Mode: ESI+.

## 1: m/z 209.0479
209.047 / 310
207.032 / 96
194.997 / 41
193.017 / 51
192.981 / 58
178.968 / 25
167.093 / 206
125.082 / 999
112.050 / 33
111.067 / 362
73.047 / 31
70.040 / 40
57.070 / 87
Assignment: Reads as siloxane background ion. A better scan would help confirm this. (p = 0.93). RT = 0.1 min

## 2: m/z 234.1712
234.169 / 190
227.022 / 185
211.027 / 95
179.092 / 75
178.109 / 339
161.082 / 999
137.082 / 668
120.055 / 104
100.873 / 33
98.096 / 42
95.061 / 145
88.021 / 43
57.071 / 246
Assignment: Likely formula C12H19N5 ([M+H]+, ion C12H20N5+). (p = 0.75). RT = 0.1 min.
Peak formulas, by exact mass: 178.109: C8H12N5+; 161.082: C8H9N4+; 137.082: C6H9N4+; 120.055: C6H6N3+; 98.096: C6H12N+; 95.061: C5H7N2+; 57.071: C4H9+

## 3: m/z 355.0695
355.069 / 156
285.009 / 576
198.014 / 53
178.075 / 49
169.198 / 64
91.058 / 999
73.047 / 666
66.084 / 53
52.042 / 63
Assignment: Reads as siloxane background ion. (p = 0.95). RT = 0.1 min

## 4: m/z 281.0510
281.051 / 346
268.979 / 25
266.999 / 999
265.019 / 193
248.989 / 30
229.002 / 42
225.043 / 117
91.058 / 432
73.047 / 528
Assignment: Reads as siloxane background ion. (p = 0.95). RT = 0.1 min

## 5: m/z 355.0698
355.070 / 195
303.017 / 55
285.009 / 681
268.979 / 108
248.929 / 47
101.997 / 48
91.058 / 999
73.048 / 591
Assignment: Reads as siloxane background ion. (p = 0.95). RT = 0.2 min

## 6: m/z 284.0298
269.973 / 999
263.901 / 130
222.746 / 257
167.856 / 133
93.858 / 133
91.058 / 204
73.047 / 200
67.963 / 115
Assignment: Reads as inorganic or metal-containing ion. A better scan would help confirm this. (p = 0.78). RT = 0.2 min

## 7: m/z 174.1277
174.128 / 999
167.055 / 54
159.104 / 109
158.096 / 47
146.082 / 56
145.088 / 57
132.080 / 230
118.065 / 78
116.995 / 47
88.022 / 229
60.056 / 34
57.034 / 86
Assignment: The ion is C12H16N+. A better scan would help confirm this. RT = 0.2 min

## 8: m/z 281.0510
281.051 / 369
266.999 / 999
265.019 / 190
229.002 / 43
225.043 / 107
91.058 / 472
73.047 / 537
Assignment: Reads as siloxane background ion. (p = 0.95). RT = 0.2 min

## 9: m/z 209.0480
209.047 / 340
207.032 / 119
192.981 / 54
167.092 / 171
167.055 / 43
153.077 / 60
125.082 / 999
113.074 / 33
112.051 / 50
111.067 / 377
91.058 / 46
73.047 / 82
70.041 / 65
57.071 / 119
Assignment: Reads as siloxane background ion. A better scan would help confirm this. (p = 0.93). RT = 0.2 min

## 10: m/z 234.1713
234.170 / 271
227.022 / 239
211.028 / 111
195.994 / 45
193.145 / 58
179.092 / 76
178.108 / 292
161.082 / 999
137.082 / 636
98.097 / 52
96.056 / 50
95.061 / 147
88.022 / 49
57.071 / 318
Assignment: Likely formula C12H19N5 ([M+H]+, ion C12H20N5+). (p = 0.75). RT = 0.3 min.
Peak formulas, by exact mass: 234.170: precursor; 193.145: C10H17N4+; 178.108: C8H12N5+; 161.082: C8H9N4+; 137.082: C6H9N4+; 98.097: C6H12N+; 96.056: C4H6N3+; 95.061: C5H7N2+; 57.071: C4H9+

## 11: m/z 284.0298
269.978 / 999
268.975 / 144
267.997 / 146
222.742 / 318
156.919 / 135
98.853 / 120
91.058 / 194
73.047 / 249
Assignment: Reads as inorganic or metal-containing ion. A better scan would help confirm this. (p = 0.78). RT = 0.3 min

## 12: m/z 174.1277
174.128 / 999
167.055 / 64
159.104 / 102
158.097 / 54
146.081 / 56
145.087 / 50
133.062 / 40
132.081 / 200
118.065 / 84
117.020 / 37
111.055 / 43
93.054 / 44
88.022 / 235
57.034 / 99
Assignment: The ion is C12H16N+. RT = 0.3 min

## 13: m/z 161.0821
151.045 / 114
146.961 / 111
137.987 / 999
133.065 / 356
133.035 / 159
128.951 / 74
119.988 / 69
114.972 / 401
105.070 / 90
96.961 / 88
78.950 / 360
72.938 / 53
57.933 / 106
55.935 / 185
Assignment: The ion is C8H9N4+. A better scan would help confirm this. Much of the strong signal is not assigned to this ion. RT = 0.3 min

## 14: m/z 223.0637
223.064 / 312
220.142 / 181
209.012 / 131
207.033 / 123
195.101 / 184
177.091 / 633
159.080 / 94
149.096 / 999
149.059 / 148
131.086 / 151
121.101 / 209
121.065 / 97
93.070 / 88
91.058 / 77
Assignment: Low-mass fragments fit 131.086 C10H11+, 121.065 C8H9O+, 93.070 C7H9+. RT = 0.3 min

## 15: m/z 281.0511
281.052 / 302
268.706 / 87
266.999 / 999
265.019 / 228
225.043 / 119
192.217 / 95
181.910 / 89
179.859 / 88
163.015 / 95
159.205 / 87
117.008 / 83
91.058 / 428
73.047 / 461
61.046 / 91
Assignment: Reads as siloxane background ion. (p = 0.95). RT = 0.3 min

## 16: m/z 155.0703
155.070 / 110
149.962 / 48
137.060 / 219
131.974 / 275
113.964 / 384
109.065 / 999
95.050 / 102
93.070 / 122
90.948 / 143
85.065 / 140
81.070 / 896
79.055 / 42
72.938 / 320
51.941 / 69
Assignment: Likely formula C8H10O3 ([M+H]+, ion C8H11O3+). (p = 0.74). RT = 0.4 min.
Peak formulas, by exact mass: 155.070: precursor; 137.060: C8H9O2+; 109.065: C7H9O+; 95.050: C6H7O+; 93.070: C7H9+; 85.065: C5H9O+; 81.070: C6H9+; 79.055: C6H7+

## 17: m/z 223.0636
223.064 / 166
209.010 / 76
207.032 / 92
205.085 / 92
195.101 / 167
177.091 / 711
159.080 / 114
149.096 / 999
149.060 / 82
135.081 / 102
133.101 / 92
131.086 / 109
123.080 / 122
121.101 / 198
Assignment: Low-mass fragments fit 135.081 C9H11O+, 131.086 C10H11+. RT = 0.4 min

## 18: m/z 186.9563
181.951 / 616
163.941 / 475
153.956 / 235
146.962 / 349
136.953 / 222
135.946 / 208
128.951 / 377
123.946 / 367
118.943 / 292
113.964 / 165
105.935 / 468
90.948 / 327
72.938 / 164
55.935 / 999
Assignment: Reads as inorganic or metal-containing ion. (p = 0.80). RT = 0.5 min

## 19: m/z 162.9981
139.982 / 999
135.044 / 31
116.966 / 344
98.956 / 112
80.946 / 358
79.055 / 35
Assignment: Reads as inorganic or metal-containing ion. (p = 0.80). RT = 0.5 min

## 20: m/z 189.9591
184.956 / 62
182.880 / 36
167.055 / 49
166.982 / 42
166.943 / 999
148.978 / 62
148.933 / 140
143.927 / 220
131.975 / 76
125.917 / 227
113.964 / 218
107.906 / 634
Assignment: Reads as inorganic or metal-containing ion. (p = 0.80). RT = 0.5 min

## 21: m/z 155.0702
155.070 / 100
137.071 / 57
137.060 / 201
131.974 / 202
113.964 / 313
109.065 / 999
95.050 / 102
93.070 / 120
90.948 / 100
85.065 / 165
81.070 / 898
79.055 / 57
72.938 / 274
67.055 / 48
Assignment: Likely formula C8H10O3 ([M+H]+, ion C8H11O3+). (p = 0.74). RT = 0.5 min.
Peak formulas, by exact mass: 155.070: precursor; 137.060: C8H9O2+; 109.065: C7H9O+; 95.050: C6H7O+; 93.070: C7H9+; 85.065: C5H9O+; 81.070: C6H9+; 79.055: C6H7+; 67.055: C5H7+

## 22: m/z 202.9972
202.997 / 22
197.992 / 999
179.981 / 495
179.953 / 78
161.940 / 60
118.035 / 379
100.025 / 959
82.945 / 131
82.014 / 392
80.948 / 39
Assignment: Reads as magnesium adduct ion (MgC4H7N2O4S+). (p = 0.50). RT = 0.7 min

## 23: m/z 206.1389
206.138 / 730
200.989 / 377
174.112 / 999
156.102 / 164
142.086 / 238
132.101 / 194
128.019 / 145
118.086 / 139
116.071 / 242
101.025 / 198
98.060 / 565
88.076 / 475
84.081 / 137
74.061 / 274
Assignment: Likely formula C9H19NO4 ([M+H]+, ion C9H20NO4+). (p = 0.77). RT = 0.7 min.
Peak formulas, by exact mass: 206.138: precursor; 174.112: C8H16NO3+; 156.102: C8H14NO2+; 142.086: C7H12NO2+; 132.101: C6H14NO2+; 118.086: C5H12NO2+; 116.071: C5H10NO2+; 98.060: C5H8NO+; 88.076: C4H10NO+; 84.081: C5H10N+; 74.061: C3H8NO+
Structure candidates for C9H19NO4 [M+H]+, most likely first: 0.17 4-(dimethylamino)-2-methoxy-6-methyloxane-3,5-diol, COC1OC(C)C(O)C(N(C)C)C1O; 0.83 something else

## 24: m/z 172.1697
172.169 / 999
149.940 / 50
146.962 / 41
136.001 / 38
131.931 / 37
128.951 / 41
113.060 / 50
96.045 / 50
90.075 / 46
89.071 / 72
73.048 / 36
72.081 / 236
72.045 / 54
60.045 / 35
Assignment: Likely formula C10H21NO ([M+H]+, ion C10H22NO+). RT = 0.7 min

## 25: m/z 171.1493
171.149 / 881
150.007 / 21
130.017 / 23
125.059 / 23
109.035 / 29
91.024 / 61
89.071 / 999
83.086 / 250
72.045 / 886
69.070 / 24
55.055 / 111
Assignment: Likely formula C9H18N2O ([M+H]+, ion C9H19N2O+). (p = 0.90). RT = 0.8 min.
Peak formulas, by exact mass: 171.149: precursor; 89.071: C3H9N2O+; 83.086: C6H11+; 72.045: C3H6NO+; 55.055: C4H7+
Structure candidates for C9H18N2O [M+H]+, most likely first: 0.14 3-Cyclohexyl-1,1-dimethylurea, CN(C)C(=O)NC1CCCCC1; 0.86 something else

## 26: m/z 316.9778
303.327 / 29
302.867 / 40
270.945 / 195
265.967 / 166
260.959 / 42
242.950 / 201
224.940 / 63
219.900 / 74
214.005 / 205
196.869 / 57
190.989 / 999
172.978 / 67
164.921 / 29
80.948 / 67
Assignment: Reads as inorganic or metal-containing ion. (p = 0.80). RT = 0.8 min

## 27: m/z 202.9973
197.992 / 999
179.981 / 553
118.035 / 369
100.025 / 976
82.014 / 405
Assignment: Reads as magnesium adduct ion (MgC4H7N2O4S+). (p = 0.50). RT = 0.8 min

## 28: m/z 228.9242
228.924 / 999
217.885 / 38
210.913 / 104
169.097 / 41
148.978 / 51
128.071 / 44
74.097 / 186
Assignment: Reads as inorganic or metal-containing ion. A better scan would help confirm this. (p = 0.78). RT = 0.8 min

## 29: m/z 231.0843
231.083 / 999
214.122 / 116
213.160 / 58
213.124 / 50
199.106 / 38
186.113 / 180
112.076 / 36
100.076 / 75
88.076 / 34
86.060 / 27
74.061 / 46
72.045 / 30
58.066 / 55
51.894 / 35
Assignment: Low-mass fragments fit 112.076 C6H10NO+, 100.076 C5H10NO+, 88.076 C4H10NO+, 86.060 C4H8NO+, 74.061 C3H8NO+, 72.045 C3H6NO+. RT = 0.8 min

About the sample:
Source given for the study: environmental samples
Mass spectrometer: Q Exactive
This injection: method: LC-MS/MS positive mode, Q Exactive; material: seawater dissolved organic matter (PPL extract); setting: CTD cast seawater
Study: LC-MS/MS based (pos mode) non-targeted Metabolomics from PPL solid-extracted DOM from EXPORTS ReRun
Tags: dom, EXPORTS, Marine Metabolomics
